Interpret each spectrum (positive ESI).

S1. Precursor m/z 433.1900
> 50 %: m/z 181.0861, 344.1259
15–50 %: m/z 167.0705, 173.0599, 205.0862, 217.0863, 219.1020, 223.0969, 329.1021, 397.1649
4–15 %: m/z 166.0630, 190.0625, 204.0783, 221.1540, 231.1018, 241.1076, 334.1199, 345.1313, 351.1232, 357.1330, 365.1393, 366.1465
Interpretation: Not annotated. It comes off at 3.2 min.

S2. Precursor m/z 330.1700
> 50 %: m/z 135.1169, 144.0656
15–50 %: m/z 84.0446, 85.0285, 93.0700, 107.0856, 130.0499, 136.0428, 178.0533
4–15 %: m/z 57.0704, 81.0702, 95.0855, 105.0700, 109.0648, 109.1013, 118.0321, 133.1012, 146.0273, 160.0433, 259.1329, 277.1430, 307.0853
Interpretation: Candidate ion formulas, none certain: C19H24NO4+ 0.74. If C19H24NO4+: assigned ions: 277.1430 C16H21O4+, 259.1329 C16H19O3+, 144.0656 C6H10NO3+, 135.1169 C10H15+, 133.1012 C10H13+, 130.0499 C5H8NO3+, 109.1013 C8H13+, 109.0648 C7H9O+, 107.0856 C8H11+, 105.0700 C8H9+, 95.0855 C7H11+, 93.0700 C7H9+, 85.0285 C4H5O2+, 84.0446 C4H6NO+, 81.0702 C6H9+, 57.0704 C4H9+. It comes off at 3.4 min.

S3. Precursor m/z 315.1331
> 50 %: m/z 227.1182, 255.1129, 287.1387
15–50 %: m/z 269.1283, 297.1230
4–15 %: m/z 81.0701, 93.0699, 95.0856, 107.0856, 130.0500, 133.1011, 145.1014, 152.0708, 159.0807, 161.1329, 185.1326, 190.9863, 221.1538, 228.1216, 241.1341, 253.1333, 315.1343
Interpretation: Ion C17H19N2O4+, likely [M+H]+ of C17H18N2O4; structure open. It comes off at 3.3 min.
Peak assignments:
- m/z 315.1343 precursor
- m/z 297.1230 C17H17N2O3+ (H2O lost)
- m/z 287.1387 C16H19N2O3+ (CO lost)
- m/z 269.1283 C16H17N2O2+ (CH2O2 lost)
- m/z 255.1129 C15H15N2O2+ (C2H4O2 lost)
- m/z 253.1333 C16H17N2O+ (CH2O3 lost)
- m/z 241.1341 C15H17N2O+ (C2H2O3 lost)
- m/z 227.1182 C14H15N2O+ (C3H4O3 lost)
- m/z 185.1326 C14H17+ (C3H2N2O4 lost)
- m/z 159.0807 C11H11O+ (C6H8N2O3 lost)
- m/z 152.0708 C8H10NO2+ (C9H9NO2 lost)
- m/z 145.1014 C11H13+ (C6H6N2O4 lost)
- m/z 133.1011 C10H13+ (C7H6N2O4 lost)
- m/z 130.0500 C5H8NO3+ (C12H11NO lost)
- m/z 107.0856 C8H11+
- m/z 95.0856 C7H11+
- m/z 93.0699 C7H9+
- m/z 81.0701 C6H9+
Chance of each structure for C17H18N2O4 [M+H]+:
- C=CC1=C(C)C(=O)NC1=Cc1[nH]c(C=O)c(CCC(=O)O)c1C: 0.27
- C=CC1=C(C)C(=Cc2[nH]c(C=O)c(CCC(=O)O)c2C)NC1=O: 0.06
- none of these: 0.67

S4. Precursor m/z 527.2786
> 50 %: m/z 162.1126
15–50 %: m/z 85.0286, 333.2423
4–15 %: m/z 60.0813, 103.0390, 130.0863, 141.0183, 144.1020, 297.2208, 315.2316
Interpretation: Low-mass fragments fit 162.1126 C7H16NO3+, 103.0390 C4H7O3+, 85.0286 C4H5O2+, 60.0813 C3H10N+. Candidate ion formulas, none certain: C26H43N2O7S+ 0.32. It comes off at 3.2 min.

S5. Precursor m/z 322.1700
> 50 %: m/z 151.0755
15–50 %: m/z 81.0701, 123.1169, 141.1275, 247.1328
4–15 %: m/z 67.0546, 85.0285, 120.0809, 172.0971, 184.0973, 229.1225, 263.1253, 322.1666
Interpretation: Low-mass fragments fit 123.1169 C9H15+, 120.0809 C8H10N+, 81.0701 C6H9+, 67.0546 C5H7+. It comes off at 3.2 min.

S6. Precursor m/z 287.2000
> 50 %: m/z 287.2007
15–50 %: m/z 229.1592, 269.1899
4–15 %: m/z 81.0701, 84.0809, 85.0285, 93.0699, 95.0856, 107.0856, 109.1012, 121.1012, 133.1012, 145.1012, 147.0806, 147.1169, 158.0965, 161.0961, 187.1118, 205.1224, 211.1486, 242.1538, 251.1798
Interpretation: Precursor loses H2O to 269.1899, 2 H2O to 251.1798. Low-mass fragments fit 147.1169 C11H15+, 145.1012 C11H13+, 133.1012 C10H13+, 121.1012 C9H13+, 109.1012 C8H13+, 107.0856 C8H11+, 95.0856 C7H11+, 93.0699 C7H9+, 85.0285 C4H5O2+, 84.0809 C5H10N+, 81.0701 C6H9+. It comes off at 3.4 min.

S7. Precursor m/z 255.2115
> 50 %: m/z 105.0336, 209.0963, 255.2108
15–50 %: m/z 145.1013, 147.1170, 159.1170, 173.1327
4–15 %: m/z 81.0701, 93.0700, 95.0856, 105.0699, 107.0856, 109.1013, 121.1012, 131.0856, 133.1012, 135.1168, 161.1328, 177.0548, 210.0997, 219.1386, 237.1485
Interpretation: Ion formula probably C19H27+. It comes off at 3.2 min.

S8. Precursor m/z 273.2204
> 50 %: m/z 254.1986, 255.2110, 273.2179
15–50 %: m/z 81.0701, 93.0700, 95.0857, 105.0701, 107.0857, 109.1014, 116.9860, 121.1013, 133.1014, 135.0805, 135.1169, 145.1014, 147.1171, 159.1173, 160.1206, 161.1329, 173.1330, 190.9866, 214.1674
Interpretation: Ion C19H29O+, likely [M+H]+ of C19H28O; structure open. It comes off at 3.3 min.
Peak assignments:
- m/z 255.2110 C19H27+ (H2O lost)
- m/z 173.1330 C13H17+ (C6H12O lost)
- m/z 161.1329 C12H17+ (C7H12O lost)
- m/z 159.1173 C12H15+ (C7H14O lost)
- m/z 147.1171 C11H15+ (C8H14O lost)
- m/z 145.1014 C11H13+ (C8H16O lost)
- m/z 135.1169 C10H15+ (C9H14O lost)
- m/z 135.0805 C9H11O+ (C10H18 lost)
- m/z 133.1014 C10H13+ (C9H16O lost)
- m/z 121.1013 C9H13+ (C10H16O lost)
- m/z 109.1014 C8H13+ (C11H16O lost)
- m/z 107.0857 C8H11+ (C11H18O lost)
- m/z 105.0701 C8H9+ (C11H20O lost)
- m/z 95.0857 C7H11+ (C12H18O lost)
- m/z 93.0700 C7H9+ (C12H20O lost)
- m/z 81.0701 C6H9+ (C13H20O lost)
Chance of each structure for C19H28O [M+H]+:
- 5a-Androst-3-en-17-one, CC12CCC3C(CCC4C=CCCC43C)C1CCC2=O: 0.28
- CC12C=CCC1C1CCC3CCCC(=O)C3(C)C1CC2: 0.06
- C=C1CCC2C(CCC3C2CCC2(C)C(=O)CCC32)C1: 0.04
- none of these: 0.62

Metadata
Species: Homo sapiens
Instrument: Q Exactive
Sample: extract: methanol; clinical group: healthy; method: C18 positive ESI, Q Exactive; material: urine
Dataset: Amerindians UrbanizationGradient
Keywords: feces, urine, skin, urban
